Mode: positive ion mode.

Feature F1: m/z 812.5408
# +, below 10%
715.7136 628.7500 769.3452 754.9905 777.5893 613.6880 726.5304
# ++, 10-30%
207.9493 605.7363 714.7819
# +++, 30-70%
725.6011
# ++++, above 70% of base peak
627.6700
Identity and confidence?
Tentative composition C44H79NO10P+. This scan alone may not settle the call. Some main peaks are unassigned, so the spectrum may be mixed. Eluted at 17.6 min.

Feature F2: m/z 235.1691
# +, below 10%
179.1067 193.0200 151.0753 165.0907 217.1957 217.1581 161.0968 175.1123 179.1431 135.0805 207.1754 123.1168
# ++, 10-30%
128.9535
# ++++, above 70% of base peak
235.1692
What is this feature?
C15H23O2+; most likely C15H22O2 as [M+H]+. No structure assigned. Eluted at 17.6 min.

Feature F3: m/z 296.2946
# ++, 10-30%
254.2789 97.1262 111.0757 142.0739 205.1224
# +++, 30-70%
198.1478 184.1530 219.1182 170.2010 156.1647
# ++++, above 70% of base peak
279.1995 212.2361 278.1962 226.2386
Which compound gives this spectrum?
The ion is C19H38NO+. This scan alone may not settle the call. Some main peaks are unassigned, so the spectrum may be mixed. Eluted at 17.7 min.

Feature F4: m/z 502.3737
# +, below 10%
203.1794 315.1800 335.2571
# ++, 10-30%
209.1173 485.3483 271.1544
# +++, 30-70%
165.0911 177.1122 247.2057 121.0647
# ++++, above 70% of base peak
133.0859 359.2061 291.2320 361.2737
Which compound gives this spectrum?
Tentatively CCCCCCCCCc1ccc(OCCOCCOCCOCCOCCOCCO)cc1 or a related isomer (C27H48O7, [M+NH4]+). Eluted at 16.9 min.
Fragment ions: 121.0647 C8H9O+; 165.0911 C10H13O2+; 203.1794 C15H23+; 209.1173 C12H17O3+; 247.2057 C17H27O+; 271.1544 C14H23O5+; 315.1800 C16H27O6+; 359.2061 C18H31O7+; 485.3483 C27H49O7+
Chance of each structure for C27H48O7 [M+NH4]+: CCCCCCCCCc1ccc(OCCOCCOCCOCCOCCOCCO)cc1: 0.21; CCCCCCC(C)(C)c1ccc(OCCOCCOCCOCCOCCOCCO)cc1: 0.09; something else: 0.70

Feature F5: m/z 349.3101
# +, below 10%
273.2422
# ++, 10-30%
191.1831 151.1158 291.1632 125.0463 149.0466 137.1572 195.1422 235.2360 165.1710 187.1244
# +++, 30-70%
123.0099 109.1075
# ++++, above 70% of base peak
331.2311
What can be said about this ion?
The ion is C23H41O2+. This scan alone may not settle the call. Some main peaks are unassigned, so the spectrum may be mixed. Eluted at 17.7 min.

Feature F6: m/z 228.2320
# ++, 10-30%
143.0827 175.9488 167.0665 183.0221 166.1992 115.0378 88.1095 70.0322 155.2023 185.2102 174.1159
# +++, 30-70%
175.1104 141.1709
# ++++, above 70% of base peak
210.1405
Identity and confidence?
Tentative composition C14H30NO+. This scan alone may not settle the call. Some main peaks are unassigned, so the spectrum may be mixed. Eluted at 17.5 min.

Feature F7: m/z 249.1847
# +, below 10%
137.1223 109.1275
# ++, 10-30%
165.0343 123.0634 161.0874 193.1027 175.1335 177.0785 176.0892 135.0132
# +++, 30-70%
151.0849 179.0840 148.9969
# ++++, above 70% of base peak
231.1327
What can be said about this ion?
The ion is C16H25O2+. This scan alone may not settle the call. Some main peaks are unassigned, so the spectrum may be mixed. Eluted at 16.8 min.

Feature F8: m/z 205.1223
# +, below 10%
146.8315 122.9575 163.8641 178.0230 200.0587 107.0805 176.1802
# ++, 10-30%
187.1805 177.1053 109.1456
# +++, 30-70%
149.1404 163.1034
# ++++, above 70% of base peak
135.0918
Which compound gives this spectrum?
The ion is C13H17O2+. This scan alone may not settle the call. Some main peaks are unassigned, so the spectrum may be mixed. Eluted at 16.3 min.

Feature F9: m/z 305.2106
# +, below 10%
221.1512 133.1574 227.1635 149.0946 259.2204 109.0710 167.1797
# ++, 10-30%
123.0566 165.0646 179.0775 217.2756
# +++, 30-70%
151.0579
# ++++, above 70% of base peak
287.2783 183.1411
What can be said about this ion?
Tentative composition C19H29O3+. Some main peaks are unassigned, so the spectrum may be mixed. Eluted at 16.5 min.

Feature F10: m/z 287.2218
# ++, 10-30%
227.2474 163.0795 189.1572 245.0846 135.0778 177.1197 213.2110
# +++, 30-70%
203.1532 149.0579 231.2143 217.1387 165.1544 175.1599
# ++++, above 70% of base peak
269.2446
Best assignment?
The ion is C16H31O4+. This scan alone may not settle the call. Some main peaks are unassigned, so the spectrum may be mixed. Eluted at 17.8 min.

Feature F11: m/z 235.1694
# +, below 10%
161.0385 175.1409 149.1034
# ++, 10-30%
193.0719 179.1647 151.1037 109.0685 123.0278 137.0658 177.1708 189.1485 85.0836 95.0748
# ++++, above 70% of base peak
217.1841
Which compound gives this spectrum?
Tentative composition C15H23O2+. This scan alone may not settle the call. Some main peaks are unassigned, so the spectrum may be mixed. Eluted at 16.6 min.

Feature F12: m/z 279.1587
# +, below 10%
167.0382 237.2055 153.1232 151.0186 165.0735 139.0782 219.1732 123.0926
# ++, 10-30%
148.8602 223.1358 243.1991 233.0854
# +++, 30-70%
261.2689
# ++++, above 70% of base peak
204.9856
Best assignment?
The ion is C16H23O4+. This scan alone may not settle the call. Some main peaks are unassigned, so the spectrum may be mixed. Eluted at 17.3 min.

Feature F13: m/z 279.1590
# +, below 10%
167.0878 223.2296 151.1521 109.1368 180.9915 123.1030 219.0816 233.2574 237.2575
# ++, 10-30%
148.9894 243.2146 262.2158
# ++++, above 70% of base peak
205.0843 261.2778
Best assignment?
The ion is C16H23O4+. This scan alone may not settle the call. Some main peaks are unassigned, so the spectrum may be mixed. Eluted at 16.3 min.

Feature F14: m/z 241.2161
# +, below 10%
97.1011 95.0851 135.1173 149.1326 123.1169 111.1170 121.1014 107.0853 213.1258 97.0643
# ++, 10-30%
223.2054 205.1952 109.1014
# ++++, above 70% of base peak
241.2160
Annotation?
C15H29O2+; most likely C15H28O2 as [M+H]+. No structure assigned. Eluted at 17.1 min.
Fragment ions: 95.0851 C7H11+; 97.0643 C6H9O+; 97.1011 C7H13+; 107.0853 C8H11+; 109.1014 C8H13+; 111.1170 C8H15+; 121.1014 C9H13+; 123.1169 C9H15+; 205.1952 C15H25+; 223.2054 C15H27O+; 241.2160 C15H29O2+ precursor

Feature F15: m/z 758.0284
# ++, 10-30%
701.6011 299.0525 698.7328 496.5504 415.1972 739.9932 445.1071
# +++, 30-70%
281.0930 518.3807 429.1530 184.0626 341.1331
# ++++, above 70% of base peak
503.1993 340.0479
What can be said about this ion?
Reads as siloxane background ion. This scan alone may not settle the call. Eluted at 17.7 min.

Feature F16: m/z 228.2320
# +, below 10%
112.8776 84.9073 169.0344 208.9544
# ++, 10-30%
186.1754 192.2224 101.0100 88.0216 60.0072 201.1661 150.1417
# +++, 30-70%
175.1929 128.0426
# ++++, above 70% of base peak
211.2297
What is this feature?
Tentative composition C14H30NO+. Eluted at 16.4 min.

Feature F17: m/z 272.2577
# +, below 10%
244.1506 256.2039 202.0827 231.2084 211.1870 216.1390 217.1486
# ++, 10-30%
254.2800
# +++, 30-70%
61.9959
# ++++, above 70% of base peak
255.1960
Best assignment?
Tentative composition C16H34NO2+. Some main peaks are unassigned, so the spectrum may be mixed. Eluted at 17.3 min.

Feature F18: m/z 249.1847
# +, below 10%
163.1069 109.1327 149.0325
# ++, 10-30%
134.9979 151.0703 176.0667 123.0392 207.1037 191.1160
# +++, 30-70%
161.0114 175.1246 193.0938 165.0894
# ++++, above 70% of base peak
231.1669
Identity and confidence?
The ion is C16H25O2+. This scan alone may not settle the call. Some main peaks are unassigned, so the spectrum may be mixed. Eluted at 17.8 min.

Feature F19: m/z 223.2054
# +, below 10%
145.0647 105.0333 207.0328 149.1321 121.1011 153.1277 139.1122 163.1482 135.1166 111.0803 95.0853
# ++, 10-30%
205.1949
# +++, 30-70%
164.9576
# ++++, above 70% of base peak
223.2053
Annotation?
C15H27O+; most likely C15H26O as [M+H]+. No structure assigned. Eluted at 17.7 min.

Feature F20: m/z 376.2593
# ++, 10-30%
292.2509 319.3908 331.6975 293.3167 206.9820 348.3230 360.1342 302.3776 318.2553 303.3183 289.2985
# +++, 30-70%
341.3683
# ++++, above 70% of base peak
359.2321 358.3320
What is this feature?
Tentative composition C21H34N3O3+. Eluted at 17.3 min.

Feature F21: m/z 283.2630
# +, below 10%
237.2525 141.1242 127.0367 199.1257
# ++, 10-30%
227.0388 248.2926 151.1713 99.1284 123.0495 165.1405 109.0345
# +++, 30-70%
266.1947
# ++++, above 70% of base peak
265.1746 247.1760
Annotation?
Tentative composition C18H35O2+. Some main peaks are unassigned, so the spectrum may be mixed. Eluted at 16.4 min.

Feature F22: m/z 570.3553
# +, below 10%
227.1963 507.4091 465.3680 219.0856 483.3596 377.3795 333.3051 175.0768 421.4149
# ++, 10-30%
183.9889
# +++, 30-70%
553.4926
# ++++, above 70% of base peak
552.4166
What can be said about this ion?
The ion is C30H53NO7P+. This scan alone may not settle the call. Some main peaks are unassigned, so the spectrum may be mixed. Eluted at 17.0 min.

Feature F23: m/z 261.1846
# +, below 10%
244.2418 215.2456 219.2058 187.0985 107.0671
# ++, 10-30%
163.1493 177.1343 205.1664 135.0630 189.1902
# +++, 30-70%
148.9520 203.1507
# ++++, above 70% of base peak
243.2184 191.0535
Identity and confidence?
The ion is C17H25O2+. This scan alone may not settle the call. Some main peaks are unassigned, so the spectrum may be mixed. Eluted at 17.0 min.

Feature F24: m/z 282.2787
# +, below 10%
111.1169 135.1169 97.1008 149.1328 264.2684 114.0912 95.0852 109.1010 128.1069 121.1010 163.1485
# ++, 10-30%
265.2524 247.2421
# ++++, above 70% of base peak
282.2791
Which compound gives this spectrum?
A weak lead: FA 18:1 amide, C18H35NO, [M+H]+. Eluted at 17.3 min.
Fragment ions: 95.0852 C7H11+; 97.1008 C7H13+; 109.1010 C8H13+; 111.1169 C8H15+; 114.0912 C6H12NO+; 121.1010 C9H13+; 128.1069 C7H14NO+; 135.1169 C10H15+; 149.1328 C11H17+; 247.2421 C18H31+; 264.2684 C18H34N+; 265.2524 C18H33O+; 282.2791 C18H36NO+ precursor

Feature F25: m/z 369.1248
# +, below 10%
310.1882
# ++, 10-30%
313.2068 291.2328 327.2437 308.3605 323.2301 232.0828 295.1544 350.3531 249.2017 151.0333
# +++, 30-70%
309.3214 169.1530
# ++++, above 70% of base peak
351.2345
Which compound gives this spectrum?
The ion is C21H22O4P+. This scan alone may not settle the call. Some main peaks are unassigned, so the spectrum may be mixed. Eluted at 17.0 min.

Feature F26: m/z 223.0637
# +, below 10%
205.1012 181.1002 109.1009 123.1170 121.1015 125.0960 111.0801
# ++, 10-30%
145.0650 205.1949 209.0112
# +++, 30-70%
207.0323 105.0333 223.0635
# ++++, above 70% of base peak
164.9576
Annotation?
Reads as siloxane background ion. This scan alone may not settle the call. Eluted at 16.6 min.

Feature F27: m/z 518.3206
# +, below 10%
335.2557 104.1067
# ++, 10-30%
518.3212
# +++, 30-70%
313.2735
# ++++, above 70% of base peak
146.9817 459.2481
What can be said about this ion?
A weak lead: LPC 16:0, C24H50NO7P, [M+Na]+. Eluted at 17.8 min.
Fragment ions: 146.9817 C2H5NaO4P+; 313.2735 C19H37O3+; 459.2481 C21H41NaO7P+; 518.3212 C24H50NNaO7P+ precursor

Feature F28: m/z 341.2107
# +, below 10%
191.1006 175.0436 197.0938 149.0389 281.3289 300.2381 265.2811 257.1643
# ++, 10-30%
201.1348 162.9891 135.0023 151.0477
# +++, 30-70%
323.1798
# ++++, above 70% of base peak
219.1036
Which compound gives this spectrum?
Tentative composition C22H29O3+. Some main peaks are unassigned, so the spectrum may be mixed. Eluted at 17.2 min.

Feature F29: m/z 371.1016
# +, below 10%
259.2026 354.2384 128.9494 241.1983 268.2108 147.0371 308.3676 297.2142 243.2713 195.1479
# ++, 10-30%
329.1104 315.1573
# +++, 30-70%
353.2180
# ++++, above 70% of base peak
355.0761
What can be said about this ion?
Reads as siloxane background ion. This scan alone may not settle the call. Eluted at 16.7 min.

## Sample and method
Species: Homo sapiens
Mass spectrometer: LTQ Orbitrap Velos
Preparation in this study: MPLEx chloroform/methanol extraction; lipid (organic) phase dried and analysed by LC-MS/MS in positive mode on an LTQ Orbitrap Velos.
Method: lipidomics, positive mode
Time: 0 hours
Treatment: MERS-CoV delta16 mutant infection
Material: Calu-3 2B4 cells
Study: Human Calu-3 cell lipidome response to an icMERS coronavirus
